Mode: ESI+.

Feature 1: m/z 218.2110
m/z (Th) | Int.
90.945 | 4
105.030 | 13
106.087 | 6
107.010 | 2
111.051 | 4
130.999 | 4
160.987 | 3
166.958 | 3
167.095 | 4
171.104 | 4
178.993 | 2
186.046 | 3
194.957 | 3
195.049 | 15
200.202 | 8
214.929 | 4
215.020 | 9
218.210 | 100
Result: Best ion formula, uncertain: C12H28NO2+. A better scan would help confirm this. It comes off at 173 s.

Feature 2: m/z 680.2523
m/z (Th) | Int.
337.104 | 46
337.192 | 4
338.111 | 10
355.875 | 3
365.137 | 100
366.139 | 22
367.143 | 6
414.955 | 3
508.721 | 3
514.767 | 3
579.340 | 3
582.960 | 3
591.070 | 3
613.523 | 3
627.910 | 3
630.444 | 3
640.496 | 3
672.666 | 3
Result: Formula candidates: C32H42NO15+ 0.11. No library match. It comes off at 21 s.

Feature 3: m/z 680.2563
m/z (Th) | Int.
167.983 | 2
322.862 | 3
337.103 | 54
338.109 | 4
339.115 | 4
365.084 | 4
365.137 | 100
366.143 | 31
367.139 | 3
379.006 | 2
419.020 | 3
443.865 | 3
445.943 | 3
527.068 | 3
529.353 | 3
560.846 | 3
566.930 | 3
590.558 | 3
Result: Formula candidates: C32H42NO15+ 0.18. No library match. It comes off at 204 s.

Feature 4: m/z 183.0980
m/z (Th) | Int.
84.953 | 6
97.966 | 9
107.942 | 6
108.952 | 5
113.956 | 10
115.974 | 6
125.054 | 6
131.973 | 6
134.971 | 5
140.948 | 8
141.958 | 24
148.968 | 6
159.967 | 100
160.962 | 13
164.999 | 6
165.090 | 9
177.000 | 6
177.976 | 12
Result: Reads as inorganic or metal-containing ion. A better scan would help confirm this. It comes off at 51 s.

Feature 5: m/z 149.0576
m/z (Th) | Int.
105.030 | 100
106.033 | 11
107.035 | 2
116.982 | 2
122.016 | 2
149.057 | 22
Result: Ion C7H10NaO2+, likely [M+Na]+ of C7H10O2; structure open. A better scan would help confirm this. It comes off at 3 s.
Peak formulas, by exact mass: 105.030 C5H6NaO+; 149.057 C7H10NaO2+ (precursor)

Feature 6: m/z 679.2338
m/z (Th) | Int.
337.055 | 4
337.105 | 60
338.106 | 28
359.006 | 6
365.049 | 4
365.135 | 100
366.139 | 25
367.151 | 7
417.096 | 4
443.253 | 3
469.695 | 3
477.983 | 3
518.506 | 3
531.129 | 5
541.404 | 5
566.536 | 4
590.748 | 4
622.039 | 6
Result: Best ion formula, uncertain: C34H40NaO13+. This ion alone may not settle the call. It comes off at 190 s.
Peak formulas, by exact mass: 531.129 C27H24NaO10+

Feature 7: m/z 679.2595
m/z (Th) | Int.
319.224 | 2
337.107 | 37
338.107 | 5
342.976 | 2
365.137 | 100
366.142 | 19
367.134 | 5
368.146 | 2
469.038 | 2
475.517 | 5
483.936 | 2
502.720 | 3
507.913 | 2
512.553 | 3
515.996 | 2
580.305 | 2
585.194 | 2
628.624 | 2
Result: Formula candidates: C33H43O15+ 0.47. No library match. It comes off at 151 s.

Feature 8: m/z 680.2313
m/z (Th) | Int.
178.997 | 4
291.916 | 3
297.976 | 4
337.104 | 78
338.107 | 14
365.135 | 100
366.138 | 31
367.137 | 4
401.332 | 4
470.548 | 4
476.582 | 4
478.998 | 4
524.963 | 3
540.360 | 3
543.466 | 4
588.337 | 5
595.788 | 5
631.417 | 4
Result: Tentatively COc1c(C)cnc(CS(=O)c2nc3ccc(O)cc3[nH]2)c1C (C16H17N3O3S, [2M+NH4]+). This ion alone may not settle the call. It comes off at 142 s.

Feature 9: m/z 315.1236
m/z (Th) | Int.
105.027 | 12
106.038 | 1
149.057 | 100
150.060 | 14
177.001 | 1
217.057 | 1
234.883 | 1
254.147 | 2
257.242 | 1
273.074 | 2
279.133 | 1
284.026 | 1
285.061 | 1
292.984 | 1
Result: Composition C18H19O5+; not identified further. A better scan would help confirm this. Much of the strong signal is not assigned to this ion. It comes off at 61 s.

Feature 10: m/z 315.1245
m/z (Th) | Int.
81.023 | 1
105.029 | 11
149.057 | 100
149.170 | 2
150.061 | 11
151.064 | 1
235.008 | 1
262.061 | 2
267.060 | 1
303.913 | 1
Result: Best ion formula, uncertain: C18H19O5+. A better scan would help confirm this. Much of the strong signal is not assigned to this ion. It comes off at 121 s.

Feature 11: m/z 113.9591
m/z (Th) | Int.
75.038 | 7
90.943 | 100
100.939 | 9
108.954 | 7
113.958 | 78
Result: Reads as inorganic or metal-containing ion. It comes off at 137 s.

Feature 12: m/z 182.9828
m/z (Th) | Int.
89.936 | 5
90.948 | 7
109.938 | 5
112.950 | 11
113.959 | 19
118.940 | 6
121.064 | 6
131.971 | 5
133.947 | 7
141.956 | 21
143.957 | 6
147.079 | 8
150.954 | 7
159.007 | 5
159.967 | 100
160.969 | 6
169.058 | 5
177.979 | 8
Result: Reads as inorganic or metal-containing ion. It comes off at 36 s.

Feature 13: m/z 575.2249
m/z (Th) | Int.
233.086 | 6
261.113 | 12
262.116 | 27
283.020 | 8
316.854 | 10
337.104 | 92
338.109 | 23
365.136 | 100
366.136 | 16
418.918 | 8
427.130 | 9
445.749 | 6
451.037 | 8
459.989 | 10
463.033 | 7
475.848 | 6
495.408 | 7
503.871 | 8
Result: Ion C31H36NaO9+, likely [M+Na]+ of C31H36O9; structure open. A better scan would help confirm this. It comes off at 9 s.
Peak formulas, by exact mass: 261.113 C15H17O4+

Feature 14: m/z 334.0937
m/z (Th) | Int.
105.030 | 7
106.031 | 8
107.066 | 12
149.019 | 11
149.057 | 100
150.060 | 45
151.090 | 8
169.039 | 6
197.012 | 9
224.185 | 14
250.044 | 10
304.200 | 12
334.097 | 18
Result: Best ion formula, uncertain: C16H16NO7+. A better scan would help confirm this. Much of the strong signal is not assigned to this ion. It comes off at 142 s.

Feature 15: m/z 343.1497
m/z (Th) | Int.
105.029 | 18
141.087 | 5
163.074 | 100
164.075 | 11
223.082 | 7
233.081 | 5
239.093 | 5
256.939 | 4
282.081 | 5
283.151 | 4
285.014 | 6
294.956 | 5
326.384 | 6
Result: Tentatively Di(propylene glycol) dibenzoate, CC(COCC(C)OC(=O)c1ccccc1)OC(=O)c1ccccc1 (C20H22O5, [M+H]+). A better scan would help confirm this. It comes off at 111 s.
Ranked candidates for C20H22O5 [M+H]+: Di(propylene glycol) dibenzoate, CC(COCC(C)OC(=O)c1ccccc1)OC(=O)c1ccccc1 0.55; 2-(2-benzoyloxypropoxy)propyl benzoate, CC(COC(=O)c1ccccc1)OCC(C)OC(=O)c1ccccc1 0.09; 3-(3-benzoyloxypropoxy)propyl benzoate, O=C(OCCCOCCCOC(=O)c1ccccc1)c1ccccc1 0.08; 2-(1-benzoyloxypropan-2-yloxy)propyl benzoate, CC(COC(=O)c1ccccc1)OC(C)COC(=O)c1ccccc1 0.07; something else 0.21
Peak formulas, by exact mass: 163.074 C10H11O2+; 233.081 C13H13O4+; 239.093 C12H15O5+

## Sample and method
MS platform: maXis
Run type: blank
Study: DrugMetabolism
Repository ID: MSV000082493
